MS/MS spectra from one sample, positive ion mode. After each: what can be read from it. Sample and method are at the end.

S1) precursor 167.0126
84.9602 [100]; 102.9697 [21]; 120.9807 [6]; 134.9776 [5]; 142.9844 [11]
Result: Likely inorganic or metal-containing ion. (p = 0.80). Observed at 35 s.

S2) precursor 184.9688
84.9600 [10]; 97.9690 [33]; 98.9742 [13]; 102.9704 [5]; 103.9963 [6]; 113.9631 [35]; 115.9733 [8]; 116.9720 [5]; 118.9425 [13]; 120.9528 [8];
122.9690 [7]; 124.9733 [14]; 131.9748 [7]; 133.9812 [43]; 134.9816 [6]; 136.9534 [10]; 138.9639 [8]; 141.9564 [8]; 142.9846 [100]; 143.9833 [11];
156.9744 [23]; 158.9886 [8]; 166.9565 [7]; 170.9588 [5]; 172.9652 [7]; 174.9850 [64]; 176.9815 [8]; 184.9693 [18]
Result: Likely inorganic or metal-containing ion. (p = 0.80). Observed at 42 s.

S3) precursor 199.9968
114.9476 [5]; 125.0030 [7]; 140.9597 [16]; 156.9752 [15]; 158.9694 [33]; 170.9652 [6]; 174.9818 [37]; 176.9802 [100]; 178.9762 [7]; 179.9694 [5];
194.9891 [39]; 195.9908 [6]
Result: Likely inorganic or metal-containing ion. (p = 0.80). Observed at 365 s.

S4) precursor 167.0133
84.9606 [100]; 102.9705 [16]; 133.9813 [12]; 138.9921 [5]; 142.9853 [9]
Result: Likely inorganic or metal-containing ion. (p = 0.80). Observed at 408 s.

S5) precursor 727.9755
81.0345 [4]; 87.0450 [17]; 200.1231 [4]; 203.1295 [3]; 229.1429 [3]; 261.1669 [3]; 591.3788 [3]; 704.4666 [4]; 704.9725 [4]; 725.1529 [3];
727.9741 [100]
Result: No confident match or formula. Observed at 589 s.

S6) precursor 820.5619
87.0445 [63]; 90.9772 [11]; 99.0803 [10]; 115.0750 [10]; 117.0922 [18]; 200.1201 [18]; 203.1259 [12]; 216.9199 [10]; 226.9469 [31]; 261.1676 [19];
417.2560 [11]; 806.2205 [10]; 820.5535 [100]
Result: Unknown. Observed at 659 s.

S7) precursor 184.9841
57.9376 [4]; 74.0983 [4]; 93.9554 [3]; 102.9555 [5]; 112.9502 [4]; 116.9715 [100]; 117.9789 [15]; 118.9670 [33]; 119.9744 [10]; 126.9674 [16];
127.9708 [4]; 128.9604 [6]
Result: Likely inorganic or metal-containing ion. (p = 0.80). Observed at 710 s.

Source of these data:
Instrument: maXis
Study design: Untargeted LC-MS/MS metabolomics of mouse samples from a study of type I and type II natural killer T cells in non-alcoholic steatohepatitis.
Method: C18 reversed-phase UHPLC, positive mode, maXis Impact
Run type: blank
Data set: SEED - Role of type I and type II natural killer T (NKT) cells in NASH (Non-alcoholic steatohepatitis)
